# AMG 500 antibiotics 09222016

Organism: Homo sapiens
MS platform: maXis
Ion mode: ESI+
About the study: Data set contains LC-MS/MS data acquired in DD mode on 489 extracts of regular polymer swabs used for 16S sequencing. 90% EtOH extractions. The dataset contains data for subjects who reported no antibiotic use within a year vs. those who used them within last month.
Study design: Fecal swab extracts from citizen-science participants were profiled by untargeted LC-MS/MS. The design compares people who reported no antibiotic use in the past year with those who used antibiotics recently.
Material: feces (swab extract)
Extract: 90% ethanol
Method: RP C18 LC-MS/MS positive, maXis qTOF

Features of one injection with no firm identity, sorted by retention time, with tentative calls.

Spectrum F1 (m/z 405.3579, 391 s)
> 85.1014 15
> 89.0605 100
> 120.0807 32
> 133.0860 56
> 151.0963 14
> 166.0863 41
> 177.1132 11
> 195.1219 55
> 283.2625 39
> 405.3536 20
Small ions: 133.0860 C6H13O3+, 120.0807 C8H10N+, 89.0605 C4H9O2+, 85.1014 C6H13+. Commonly read as 133.0860 (polyethylene glycol unit), 120.0807 (phenylalanine immonium), 89.0605 (polyethylene glycol unit), though other structures fit.

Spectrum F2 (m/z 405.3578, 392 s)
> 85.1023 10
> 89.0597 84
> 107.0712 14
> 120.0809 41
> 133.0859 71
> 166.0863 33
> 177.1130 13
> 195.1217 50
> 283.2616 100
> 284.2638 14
Small ions: 133.0859 C6H13O3+, 120.0809 C8H10N+, 89.0597 C4H9O2+. Commonly read as 133.0859 (polyethylene glycol unit), 120.0809 (phenylalanine immonium), 89.0597 (polyethylene glycol unit), though other structures fit.

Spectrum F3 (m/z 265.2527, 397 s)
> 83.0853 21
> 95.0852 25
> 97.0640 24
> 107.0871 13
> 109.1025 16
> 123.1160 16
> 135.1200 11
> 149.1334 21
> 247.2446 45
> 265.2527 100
Composition C18H33O+; not identified further.

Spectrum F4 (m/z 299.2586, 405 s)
> 83.0856 15 C6H11+
> 85.1019 16 C6H13+
> 111.1183 14
> 141.1288 26
> 239.2383 31
> 253.2535 30 C17H33O+
> 257.2486 100 C16H33O2+
> 258.2491 16
> 275.2605 46
> 299.2557 22 precursor
C18H35O3+; most likely C18H34O3 as [M+H]+. No structure assigned.

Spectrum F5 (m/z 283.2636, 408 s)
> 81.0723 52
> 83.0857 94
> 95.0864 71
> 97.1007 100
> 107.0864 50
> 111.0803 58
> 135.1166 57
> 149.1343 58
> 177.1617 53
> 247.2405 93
Composition C18H35O2+; not identified further. A better scan would help confirm this.

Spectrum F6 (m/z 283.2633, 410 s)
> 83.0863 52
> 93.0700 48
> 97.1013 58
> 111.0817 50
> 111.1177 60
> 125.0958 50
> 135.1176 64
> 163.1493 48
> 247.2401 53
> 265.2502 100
Composition C18H35O2+; not identified further. A better scan would help confirm this.

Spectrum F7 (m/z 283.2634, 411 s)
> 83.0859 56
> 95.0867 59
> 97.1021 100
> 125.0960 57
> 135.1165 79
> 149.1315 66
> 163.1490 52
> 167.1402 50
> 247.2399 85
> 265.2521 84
Composition C18H35O2+; not identified further. A better scan would help confirm this.

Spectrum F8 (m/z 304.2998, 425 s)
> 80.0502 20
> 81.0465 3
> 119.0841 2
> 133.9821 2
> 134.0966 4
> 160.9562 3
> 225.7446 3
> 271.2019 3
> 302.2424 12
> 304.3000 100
Composition C21H38N+; not identified further.

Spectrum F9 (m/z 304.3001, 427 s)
> 80.0498 25 C5H6N+
> 81.0536 2
> 83.0858 2 C6H11+
> 109.0995 2
> 120.0837 2
> 137.1316 2 C10H17+
> 246.1176 2
> 284.3008 2
> 302.2735 4
> 304.2988 100 precursor
Composition C21H38N+; not identified further. Class: Pyridines and derivatives. A better scan would help confirm this.

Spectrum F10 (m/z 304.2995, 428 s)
> 80.0504 27 C5H6N+
> 87.0418 1
> 106.0666 1
> 135.1178 2 C10H15+
> 169.1055 1
> 302.2452 2
> 304.3014 100 precursor
Composition C21H38N+; not identified further. Class: Pyridines and derivatives. A better scan would help confirm this.

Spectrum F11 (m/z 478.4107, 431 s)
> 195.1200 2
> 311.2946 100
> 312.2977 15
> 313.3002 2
Composition C26H56NO6+; not identified further. Some main peaks are unassigned, so the spectrum may be mixed.

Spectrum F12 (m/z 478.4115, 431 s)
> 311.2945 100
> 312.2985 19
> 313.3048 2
Composition C26H56NO6+; not identified further. Some main peaks are unassigned, so the spectrum may be mixed.

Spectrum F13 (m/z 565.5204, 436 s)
> 81.0702 5 C6H9+
> 83.0859 5 C6H11+
> 97.1021 5 C7H13+
> 247.2436 4
> 265.2530 40 C18H33O+
> 266.2551 6
> 283.2625 100 C18H35O2+
> 284.2661 16
> 301.2715 6
> 311.2960 4 C20H39O2+
Ion formula probably C36H69O4+.

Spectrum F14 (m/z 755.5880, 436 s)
> 89.0604 100 C4H9O2+
> 101.0601 19 C5H9O2+
> 133.0861 92 C6H13O3+
> 177.1130 40 C8H17O4+
> 221.1369 13
> 283.2626 16 C18H35O2+
> 311.2959 60 C20H39O2+
> 325.3102 15 C21H41O2+
> 341.3383 17
> 755.5959 21 precursor
C40H83O12+; most likely C40H82O12 as [M+H]+. No structure assigned.
Structure candidates for C40H82O12 [M+H]+, most likely first: CCCCCCCCCCCCCCCCCCOCCOCCOCCOCCOCCOCCOCCOCCOCCOCCOCCO 0.32; other 0.68

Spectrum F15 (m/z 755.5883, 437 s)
> 89.0598 100 C4H9O2+
> 121.1022 20 C9H13+
> 133.0858 72 C6H13O3+
> 177.1129 77 C8H17O4+
> 221.1377 19 C10H21O5+
> 283.2642 23 C18H35O2+
> 311.2932 48
> 325.3104 28 C21H41O2+
> 752.5057 23
> 755.5813 23 precursor
C40H83O12+; most likely C40H82O12 as [M+H]+. No structure assigned.
Structure candidates for C40H82O12 [M+H]+, most likely first: CCCCCCCCCCCCCCCCCCOCCOCCOCCOCCOCCOCCOCCOCCOCCOCCOCCO 0.32; other 0.68
